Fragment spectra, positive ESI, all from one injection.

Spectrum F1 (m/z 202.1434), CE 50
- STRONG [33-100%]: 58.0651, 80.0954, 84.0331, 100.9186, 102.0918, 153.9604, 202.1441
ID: Tentative composition C10H20NO3+. tR 6.3 min.

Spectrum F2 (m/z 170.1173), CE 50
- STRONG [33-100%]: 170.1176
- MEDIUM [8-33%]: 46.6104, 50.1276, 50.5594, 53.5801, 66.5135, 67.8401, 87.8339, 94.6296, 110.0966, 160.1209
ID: Ion formula C9H16NO2+; adduct and structure open. This scan alone may not settle the call. Some main peaks are unassigned, so the spectrum may be mixed. tR 6.3 min.

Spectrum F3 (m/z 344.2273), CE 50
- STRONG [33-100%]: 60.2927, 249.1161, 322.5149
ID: Tentative composition C14H34NO8+. This scan alone may not settle the call. Some main peaks are unassigned, so the spectrum may be mixed. tR 6.3 min.

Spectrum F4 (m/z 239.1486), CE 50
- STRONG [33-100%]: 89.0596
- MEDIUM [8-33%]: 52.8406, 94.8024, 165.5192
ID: Ion formula C10H23O6+; adduct and structure open. This scan alone may not settle the call. Confidence 0.94. tR 6.3 min.
Possible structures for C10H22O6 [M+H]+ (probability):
pentaethylene glycol, OCCOCCOCCOCCOCCO: 0.42
none of these: 0.58
Peaks:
89.0596: C4H9O2+

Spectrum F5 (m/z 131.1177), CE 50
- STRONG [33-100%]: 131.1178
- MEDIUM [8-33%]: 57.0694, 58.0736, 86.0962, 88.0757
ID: Ion C6H15N2O+, likely [M+H]+ of C6H14N2O; structure open. Confidence 0.73. tR 6.3 min.
Peaks:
57.0694: C4H9+
86.0962: C5H12N+
88.0757: C4H10NO+
131.1178: precursor

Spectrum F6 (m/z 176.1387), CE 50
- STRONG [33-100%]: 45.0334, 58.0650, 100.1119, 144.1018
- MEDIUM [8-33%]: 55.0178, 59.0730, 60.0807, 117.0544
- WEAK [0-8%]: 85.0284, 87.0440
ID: Tentative composition C7H18N3O2+. This scan alone may not settle the call. Confidence 0.81. The spectrum may be mixed. tR 6.3 min.
Peaks:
45.0334: C2H5O+
55.0178: C3H3O+
58.0650: C3H8N+
60.0807: C3H10N+
85.0284: C4H5O2+
87.0440: C4H7O2+
100.1119: C6H14N+

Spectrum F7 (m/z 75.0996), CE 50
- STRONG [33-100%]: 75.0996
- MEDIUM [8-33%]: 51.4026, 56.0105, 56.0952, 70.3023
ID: Ion formula C4H12N+; adduct and structure open. What was isolated is the M+1 isotope of that ion. tR 6.3 min.

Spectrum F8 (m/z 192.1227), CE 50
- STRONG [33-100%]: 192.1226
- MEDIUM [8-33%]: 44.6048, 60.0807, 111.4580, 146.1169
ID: Ion formula C8H18NO4+; adduct and structure open. Likely class: Carboxylic acids and derivatives. Confidence 0.99. tR 6.3 min.
Peaks:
60.0807: C3H10N+
146.1169: C7H16NO2+
192.1226: precursor

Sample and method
MS platform: Thermo Orbitrap Exploris 240
Run type: pooled QC
Sample: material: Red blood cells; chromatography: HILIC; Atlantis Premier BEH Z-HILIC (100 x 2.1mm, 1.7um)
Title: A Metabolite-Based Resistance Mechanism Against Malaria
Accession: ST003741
